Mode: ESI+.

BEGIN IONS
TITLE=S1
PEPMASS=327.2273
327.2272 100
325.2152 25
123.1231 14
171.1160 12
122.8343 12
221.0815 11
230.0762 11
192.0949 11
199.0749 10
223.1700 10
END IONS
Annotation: Tentative composition C22H31O2+. A better scan would help confirm this. Observed at 747 s.

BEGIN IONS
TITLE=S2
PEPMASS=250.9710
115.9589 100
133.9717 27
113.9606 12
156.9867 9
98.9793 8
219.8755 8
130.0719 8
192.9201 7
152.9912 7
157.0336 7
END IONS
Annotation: Reads as inorganic or metal-containing ion. Observed at 1011 s.

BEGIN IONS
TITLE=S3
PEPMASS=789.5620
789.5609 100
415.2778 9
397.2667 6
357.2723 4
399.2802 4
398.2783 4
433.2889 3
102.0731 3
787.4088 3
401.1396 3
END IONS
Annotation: Tentative composition C48H78NaO7+. Another ion of the same compound would help confirm this. Observed at 797 s.

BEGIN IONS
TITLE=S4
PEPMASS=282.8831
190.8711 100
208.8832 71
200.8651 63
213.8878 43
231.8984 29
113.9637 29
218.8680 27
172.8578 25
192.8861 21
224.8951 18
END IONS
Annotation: Reads as inorganic or metal-containing ion. Observed at 988 s.

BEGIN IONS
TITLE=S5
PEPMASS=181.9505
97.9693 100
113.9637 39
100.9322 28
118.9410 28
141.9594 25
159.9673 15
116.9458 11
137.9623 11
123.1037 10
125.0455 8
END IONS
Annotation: Reads as inorganic or metal-containing ion. Observed at 1020 s.

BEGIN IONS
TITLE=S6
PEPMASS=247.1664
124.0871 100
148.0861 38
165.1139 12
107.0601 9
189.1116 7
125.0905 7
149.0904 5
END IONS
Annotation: Tentative composition C12H19N6+. A better scan would help confirm this. Observed at 972 s.

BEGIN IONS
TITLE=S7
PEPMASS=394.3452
394.3447 100 C28H44N+ precursor
134.0957 26 C9H12N+
322.2499 7 C23H32N+ (loss of C5H12)
323.2558 6
135.0983 3
324.2612 2
106.0625 1
282.2188 1
251.1631 1
133.0905 1
END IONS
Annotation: Likely formula C28H43N ([M+H]+, ion C28H44N+). A better scan would help confirm this. Observed at 848 s.
Candidates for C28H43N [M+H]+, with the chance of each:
- DODPA, CC(C)(C)CC(C)(C)c1ccc(Nc2ccc(C(C)(C)CC(C)(C)C)cc2)cc1: 0.30
- CCC(C)CC(C)(C)c1ccc(Nc2ccc(C(C)(C)CC(C)(C)C)cc2)cc1: 0.05
- none of these: 0.65

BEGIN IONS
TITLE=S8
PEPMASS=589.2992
301.1533 100 C17H21N2O3+
302.1559 17
288.1463 15 C19H18N3+
299.1371 5 C17H19N2O3+
273.1546 4
273.1207 4
289.1470 4
300.1411 3
589.2998 3 C33H41N4O6+ precursor
515.2667 3
END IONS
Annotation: Tentative composition C33H41N4O6+. Observed at 803 s.

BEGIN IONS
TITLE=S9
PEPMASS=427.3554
165.0898 100 C10H13O2+
163.1095 15 C11H15O+
191.1056 15 C12H15O2+
149.0950 13 C10H13O+
166.0934 12
203.1046 11 C13H15O2+
205.1191 10
177.0896 10 C11H13O2+
137.0957 9 C9H13O+
231.1325 6
END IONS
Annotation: Likely formula C29H46O2 ([M+H]+, ion C29H47O2+). Likely class: Prenol lipids. Observed at 730 s.

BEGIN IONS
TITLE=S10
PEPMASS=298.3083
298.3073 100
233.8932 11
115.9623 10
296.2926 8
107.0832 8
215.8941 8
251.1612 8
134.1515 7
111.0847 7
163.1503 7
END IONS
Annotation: Tentative composition C19H40NO+. Observed at 773 s.

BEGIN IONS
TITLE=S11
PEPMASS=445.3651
165.0895 100 C10H13O2+
205.1204 30 C13H17O2+
191.1065 20
177.0872 20
163.1116 19
203.1071 14
166.0940 13
427.3575 13
231.1364 12 C15H19O2+
149.0936 12
END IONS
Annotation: Tentative composition C29H49O3+. Likely class: Prenol lipids. Observed at 730 s.
Candidates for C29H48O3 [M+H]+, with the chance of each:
- Cc1c(C)c2c(c(C)c1O)CC(=O)C(C)(CCCC(C)CCCC(C)CCCC(C)C)O2: 0.07
- Cc1c(C)c2c(c(C)c1O)CCC(C)(CCCC(C)CCCC(C)CCCC1(C)CO1)O2 (in silico): 0.06
- Cc1c(C)c2c(c(C)c1O)CCC(C)(CCCC(C)CCCC(C)CCCC(C)C=O)O2 (in silico): 0.05
- none of these: 0.82

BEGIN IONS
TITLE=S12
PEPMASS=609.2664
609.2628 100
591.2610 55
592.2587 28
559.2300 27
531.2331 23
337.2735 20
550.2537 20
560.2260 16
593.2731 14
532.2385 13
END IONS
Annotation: Tentative composition C35H37N4O6+. Observed at 722 s.

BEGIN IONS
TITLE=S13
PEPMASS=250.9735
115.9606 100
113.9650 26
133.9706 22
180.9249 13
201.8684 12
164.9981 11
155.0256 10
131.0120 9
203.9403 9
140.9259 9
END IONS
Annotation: Reads as inorganic or metal-containing ion. Observed at 1009 s.

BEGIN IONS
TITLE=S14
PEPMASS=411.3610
203.1772 100 C15H23+
189.1628 87 C14H21+
175.1476 84 C13H19+
191.1774 82 C14H23+
135.1158 78 C10H15+
177.1607 75
133.1007 74 C10H13+
109.1004 70 C8H13+
161.1303 69 C12H17+
121.0996 68 C9H13+
END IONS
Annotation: Likely formula C29H46O ([M+H]+, ion C29H47O+). Observed at 716 s.
Candidates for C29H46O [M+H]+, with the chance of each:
- CC1(C)CCC2CCC3(C)C(=CCC4C5(C)CCC(=O)C(C)(C)C5CCC43C)C2C1: 0.29
- CC1CCC2(C)CCC3(C)C(=CCC4C5(C)CCC(=O)C(C)C5CCC43C)C2C1C: 0.03
- none of these: 0.68

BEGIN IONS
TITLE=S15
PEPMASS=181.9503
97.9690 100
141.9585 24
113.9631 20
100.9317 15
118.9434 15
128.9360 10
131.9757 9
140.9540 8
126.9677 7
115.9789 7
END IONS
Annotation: Reads as inorganic or metal-containing ion. Observed at 997 s.

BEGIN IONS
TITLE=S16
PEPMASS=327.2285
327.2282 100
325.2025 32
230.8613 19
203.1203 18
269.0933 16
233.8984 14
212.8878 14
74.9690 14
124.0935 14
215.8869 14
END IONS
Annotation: Tentative composition C22H31O2+. A better scan would help confirm this. Some main peaks are unassigned, so the spectrum may be mixed. Observed at 841 s.

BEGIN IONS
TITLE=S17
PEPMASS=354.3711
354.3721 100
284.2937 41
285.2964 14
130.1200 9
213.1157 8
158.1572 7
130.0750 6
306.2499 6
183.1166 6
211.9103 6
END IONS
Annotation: [M+H]+ of C23H47NO; probably amylamine-C18:0, CCCCCCCCCCCCCCCCCC(=O)NCCCCC or a near isomer. Observed at 832 s.

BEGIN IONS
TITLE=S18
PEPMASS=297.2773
135.1153 100 C10H15+
107.0859 93
149.1314 92 C11H17+
121.1007 70 C9H13+
163.1466 43 C12H19+
93.0692 38 C7H9+
95.0859 38
97.1010 32 C7H13+
247.2411 30 C18H31+ (loss of CH6O2)
265.2496 29 C18H33O+ (loss of CH4O)
END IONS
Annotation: Tentatively the lipid FA 18:1 methyl ester (C19H36O2, [M+H]+). Observed at 719 s.

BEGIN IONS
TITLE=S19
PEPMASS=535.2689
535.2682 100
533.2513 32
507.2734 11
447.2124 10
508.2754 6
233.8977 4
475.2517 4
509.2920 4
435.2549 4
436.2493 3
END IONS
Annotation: Precursor loses CO to 507.2734. Observed at 750 s.

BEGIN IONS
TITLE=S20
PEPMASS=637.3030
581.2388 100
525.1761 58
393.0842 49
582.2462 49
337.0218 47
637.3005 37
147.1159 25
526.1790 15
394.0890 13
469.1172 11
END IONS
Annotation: Precursor loses C4H8 to 581.2388. Small ions: 147.1159 C11H15+. Observed at 738 s.

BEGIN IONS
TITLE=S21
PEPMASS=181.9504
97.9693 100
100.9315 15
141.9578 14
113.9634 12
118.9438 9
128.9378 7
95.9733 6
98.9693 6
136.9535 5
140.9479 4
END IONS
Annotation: Reads as inorganic or metal-containing ion. Observed at 996 s.

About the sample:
Organisms in the study include: Homo sapiens, Rattus norvegicus
Acquired on: maXis
Preparation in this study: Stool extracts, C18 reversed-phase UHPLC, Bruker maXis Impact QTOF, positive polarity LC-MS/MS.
Material: stool
Method: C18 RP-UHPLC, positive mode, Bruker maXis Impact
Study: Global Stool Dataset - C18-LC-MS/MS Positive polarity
